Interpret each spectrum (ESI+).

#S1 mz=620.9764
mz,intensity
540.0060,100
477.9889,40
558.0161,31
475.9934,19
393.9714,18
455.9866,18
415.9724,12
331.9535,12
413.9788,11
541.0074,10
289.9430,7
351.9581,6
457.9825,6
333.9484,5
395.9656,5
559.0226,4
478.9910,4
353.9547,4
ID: Reads as inorganic or metal-containing ion. Elutes at 322 s.

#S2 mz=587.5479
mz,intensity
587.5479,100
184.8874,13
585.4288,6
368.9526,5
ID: Composition C36H72N2NaO2+; not identified further. Another ion of the same compound would help confirm this. Elutes at 611 s.

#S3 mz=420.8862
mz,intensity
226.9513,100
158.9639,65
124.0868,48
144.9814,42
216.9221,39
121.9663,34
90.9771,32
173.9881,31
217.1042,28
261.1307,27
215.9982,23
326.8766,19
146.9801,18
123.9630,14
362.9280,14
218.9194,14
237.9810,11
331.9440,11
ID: Reads as inorganic or metal-containing ion. Elutes at 724 s.

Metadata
Mass spectrometer: maXis
Study design: Coffee products (ground, whole-bean and brewed) were profiled by untargeted LC-MS/MS as part of a food metabolomics class project. The design compares solid coffee extracts with brewed liquid coffee extracts across commercial products.
Run type: blank
Method: C18 reverse phase UHPLC, maXis Impact HD, ESI positive
Project: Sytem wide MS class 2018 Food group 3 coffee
